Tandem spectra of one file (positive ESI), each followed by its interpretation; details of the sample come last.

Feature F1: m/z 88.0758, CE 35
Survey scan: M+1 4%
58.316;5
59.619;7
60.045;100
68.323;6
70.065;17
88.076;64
Likely formula C4H9NO ([M+H]+, ion C4H10NO+). Elutes at 271 s.
Annotated peaks: m/z 88.076 precursor; m/z 70.065 C4H8N+; m/z 60.045 C2H6NO+
Chance of each structure for C4H9NO [M+H]+: N-ethylacetamide, CCNC(C)=O 27%; Butyramide, CCCC(N)=O 8%; other 65%

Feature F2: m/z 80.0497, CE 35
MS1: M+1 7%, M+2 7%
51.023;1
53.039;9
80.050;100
Ion formula C5H6N+; adduct and structure open. Elutes at 267 s.
Annotated peaks: m/z 80.050 precursor; m/z 53.039 C4H5+; m/z 51.023 C4H3+

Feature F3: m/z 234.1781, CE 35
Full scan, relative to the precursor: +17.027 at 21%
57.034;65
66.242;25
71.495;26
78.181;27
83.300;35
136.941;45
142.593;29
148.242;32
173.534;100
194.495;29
Ion formula C12H25O4+; adduct and structure open. The selected precursor is its M+1 isotope peak. Elutes at 268 s.

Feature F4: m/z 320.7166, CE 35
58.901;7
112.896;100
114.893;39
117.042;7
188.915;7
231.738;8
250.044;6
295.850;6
Reads as inorganic or metal-containing ion. Elutes at 266 s.

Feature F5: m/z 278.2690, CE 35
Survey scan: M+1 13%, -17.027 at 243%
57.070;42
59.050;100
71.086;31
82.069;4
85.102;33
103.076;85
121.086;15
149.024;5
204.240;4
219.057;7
Tentatively 1-[2-(2-methoxyethoxy)ethoxy]decane, CCCCCCCCCCOCCOCCOC or a related isomer (C15H32O3, [M+NH4]+). Likely class: Organooxygen compounds. Elutes at 267 s.
Annotated peaks: m/z 121.086 C5H13O3+; m/z 103.076 C5H11O2+; m/z 85.102 C6H13+; m/z 71.086 C5H11+; m/z 59.050 C3H7O+; m/z 57.070 C4H9+
Chance of each structure for C15H32O3 [M+NH4]+: 1-[2-(2-methoxyethoxy)ethoxy]decane, CCCCCCCCCCOCCOCCOC 52%; 2-(1-decoxypropan-2-yloxy)ethanol, CCCCCCCCCCOCC(C)OCCO 4%; other 44%

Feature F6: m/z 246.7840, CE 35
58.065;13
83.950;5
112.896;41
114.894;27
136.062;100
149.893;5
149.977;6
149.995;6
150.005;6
Unassigned. The spectrum may be mixed. Elutes at 270 s.

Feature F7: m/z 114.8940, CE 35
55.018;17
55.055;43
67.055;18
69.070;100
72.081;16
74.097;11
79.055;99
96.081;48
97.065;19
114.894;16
No confident match or formula. Elutes at 271 s.

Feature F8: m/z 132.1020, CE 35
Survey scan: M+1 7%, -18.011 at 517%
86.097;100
Likely formula C6H13NO2 ([M+H]+, ion C6H14NO2+). Likely class: Carboxylic acids and derivatives. A better scan would help confirm this. Elutes at 269 s.
Annotated peaks: m/z 86.097 C5H12N+
Chance of each structure for C6H13NO2 [M+H]+: Leucine, CC(C)CC(N)C(=O)O 42%; Isoleucine, CCC(C)C(N)C(=O)O 11%; Norleucine, CCCCC(N)C(=O)O 3%; other 44%

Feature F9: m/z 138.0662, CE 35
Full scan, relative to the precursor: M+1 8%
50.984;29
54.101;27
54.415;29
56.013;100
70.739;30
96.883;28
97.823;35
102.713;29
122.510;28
Ion formula C6H8N3O+; adduct and structure open. Some main peaks are unassigned, so the spectrum may be mixed. Elutes at 269 s.

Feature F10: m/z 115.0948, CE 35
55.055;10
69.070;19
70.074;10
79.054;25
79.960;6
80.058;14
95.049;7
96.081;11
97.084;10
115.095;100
Tentatively Caprolactam, OC1=NCCCCC1 (C6H11NO, [M+H]+). The selected precursor is its M+1 isotope peak. The spectrum may be mixed. Elutes at 268 s.

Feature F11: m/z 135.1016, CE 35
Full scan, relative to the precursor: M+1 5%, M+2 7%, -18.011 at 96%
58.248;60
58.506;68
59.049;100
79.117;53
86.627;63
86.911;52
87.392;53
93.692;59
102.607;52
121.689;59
Ion formula C6H15O3+; adduct and structure open. A better scan would help confirm this. Some main peaks are unassigned, so the spectrum may be mixed. Elutes at 271 s.

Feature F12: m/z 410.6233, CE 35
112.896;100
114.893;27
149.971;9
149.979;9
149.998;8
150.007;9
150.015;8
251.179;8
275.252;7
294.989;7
Reads as inorganic or metal-containing ion. Elutes at 268 s.

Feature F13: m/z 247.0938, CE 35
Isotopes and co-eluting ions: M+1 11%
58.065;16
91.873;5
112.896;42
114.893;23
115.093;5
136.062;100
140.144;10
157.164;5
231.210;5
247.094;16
Low-mass fragments fit 136.062 C5H6N5+, 58.065 C3H8N+. Elutes at 271 s.

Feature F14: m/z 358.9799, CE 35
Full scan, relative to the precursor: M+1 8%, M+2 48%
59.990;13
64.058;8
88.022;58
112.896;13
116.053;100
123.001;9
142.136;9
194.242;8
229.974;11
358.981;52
Likely aluminium adduct ion: AlC15H8O7S+. Elutes at 265 s.

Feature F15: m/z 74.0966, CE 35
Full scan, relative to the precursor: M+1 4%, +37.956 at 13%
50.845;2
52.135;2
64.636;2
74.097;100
Best ion formula, uncertain: C4H12N+. A better scan would help confirm this. Elutes at 267 s.

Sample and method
Organism: Vibrio cholerae
Acquired on: Thermo Fusion Orbitrap
Run details: method: hilic pos; strain: N16961 background; genotype: wild type; material: bacterial cells; sample source: Bacterial origin
Data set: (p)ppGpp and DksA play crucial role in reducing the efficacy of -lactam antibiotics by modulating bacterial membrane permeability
